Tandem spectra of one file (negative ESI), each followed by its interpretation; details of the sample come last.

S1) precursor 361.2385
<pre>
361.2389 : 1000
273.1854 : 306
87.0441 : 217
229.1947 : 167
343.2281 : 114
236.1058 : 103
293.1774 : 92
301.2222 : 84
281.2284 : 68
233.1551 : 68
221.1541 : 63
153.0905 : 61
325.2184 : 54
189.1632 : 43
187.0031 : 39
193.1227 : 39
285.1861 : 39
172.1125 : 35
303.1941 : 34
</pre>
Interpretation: C22H33O4-; most likely C22H34O4 as [M-H]-. No structure assigned. Confidence 0.98. Elutes at 80 s. Energy setting: 25.
Peaks: 361.2389 = C22H33O4- (precursor) | 343.2281 = C22H31O3- (H2O lost) | 285.1861 = C19H25O2- (C3H8O2 lost) | 273.1854 = C18H25O2- (C4H8O2 lost) | 236.1058 = C13H16O4-• | 233.1551 = C15H21O2- | 221.1541 = C14H21O2- | 193.1227 = C12H17O2- | 87.0441 = C4H7O2-

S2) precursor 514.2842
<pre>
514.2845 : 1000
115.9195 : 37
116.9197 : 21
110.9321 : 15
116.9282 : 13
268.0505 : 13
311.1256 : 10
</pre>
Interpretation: Tentative composition C26H44NO7S-. This scan alone may not settle the call. Elutes at 79 s. Energy setting: 25.

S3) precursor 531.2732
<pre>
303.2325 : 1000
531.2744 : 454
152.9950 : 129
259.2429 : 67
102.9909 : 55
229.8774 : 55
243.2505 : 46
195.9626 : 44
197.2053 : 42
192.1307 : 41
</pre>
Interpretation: Tentatively the lipid LPG 20:4 (C26H45O9P, [M-H]-). Confidence 0.54. Elutes at 86 s. Energy setting: 25.
Peaks: 531.2744 = C26H44O9P- (precursor) | 303.2325 = C20H31O2- | 259.2429 = C19H31- | 152.9950 = C3H6O5P-

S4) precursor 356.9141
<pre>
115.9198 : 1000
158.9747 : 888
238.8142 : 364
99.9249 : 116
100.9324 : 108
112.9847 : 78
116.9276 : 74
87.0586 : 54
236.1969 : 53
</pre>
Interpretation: Reads as inorganic or metal-containing ion. Confidence 0.80. Elutes at 80 s. Energy setting: 25.

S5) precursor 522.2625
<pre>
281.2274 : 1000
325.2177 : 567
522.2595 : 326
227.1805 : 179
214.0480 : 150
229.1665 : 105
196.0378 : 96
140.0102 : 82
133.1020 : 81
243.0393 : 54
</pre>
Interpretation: Tentatively the lipid LPE 22:7 (C27H42NO7P, [M-H]-). Confidence 0.57. Elutes at 83 s. Energy setting: 25.
Peaks: 522.2595 = C27H41NO7P- (precursor) | 325.2177 = C22H29O2- | 281.2274 = C21H29- | 227.1805 = C17H23- | 214.0480 = C5H13NO6P- | 196.0378 = C5H11NO5P- | 133.1020 = C10H13-

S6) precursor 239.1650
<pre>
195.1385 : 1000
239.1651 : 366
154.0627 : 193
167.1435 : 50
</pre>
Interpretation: C14H23O3-; most likely C14H24O3 as [M-H]-. No structure assigned. Confidence 0.80. Elutes at 82 s. Energy setting: 25.
Peaks: 239.1651 = C14H23O3- (precursor) | 195.1385 = C12H19O2- (C2H4O lost) | 167.1435 = C11H19O- (C3H4O2 lost) | 154.0627 = C8H10O3-•
Ranked candidates for C14H24O3 [M-H]-: 12% 4-hydroxy-5-methyl-3-nonylideneoxolan-2-one, CCCCCCCCC=C1C(=O)OC(C)C1O | 88% not listed

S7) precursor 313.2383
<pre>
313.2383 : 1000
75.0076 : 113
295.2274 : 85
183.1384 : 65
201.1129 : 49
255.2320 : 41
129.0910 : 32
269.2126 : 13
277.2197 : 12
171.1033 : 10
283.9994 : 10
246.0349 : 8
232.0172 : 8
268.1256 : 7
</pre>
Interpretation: C18H33O4-; most likely C18H34O4 as [M-H]-. No structure assigned. Confidence 0.92. Elutes at 84 s. Energy setting: 25.
Peaks: 313.2383 = C18H33O4- (precursor) | 295.2274 = C18H31O3- (H2O lost) | 269.2126 = C16H29O3- (C2H4O lost) | 255.2320 = C16H31O2- (C2H2O2 lost) | 201.1129 = C10H17O4- | 183.1384 = C11H19O2- | 171.1033 = C9H15O3- | 129.0910 = C7H13O2-

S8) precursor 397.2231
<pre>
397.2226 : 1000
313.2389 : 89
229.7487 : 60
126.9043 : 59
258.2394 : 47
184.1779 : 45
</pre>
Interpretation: Tentative composition C21H33O7-. Elutes at 79 s. Energy setting: 25.

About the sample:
Organism: Mus musculus
Instrument: Thermo Q Exactive Plus Orbitrap
Study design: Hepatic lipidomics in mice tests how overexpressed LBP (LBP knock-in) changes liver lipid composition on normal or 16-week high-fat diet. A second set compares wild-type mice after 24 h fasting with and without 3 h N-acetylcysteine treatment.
Method: negative mode, reversed phase C18
Time: 3 h NAC
Treatment: 24 h fasting then N-acetylcysteine
Material: liver
Genotype: wild type
Project: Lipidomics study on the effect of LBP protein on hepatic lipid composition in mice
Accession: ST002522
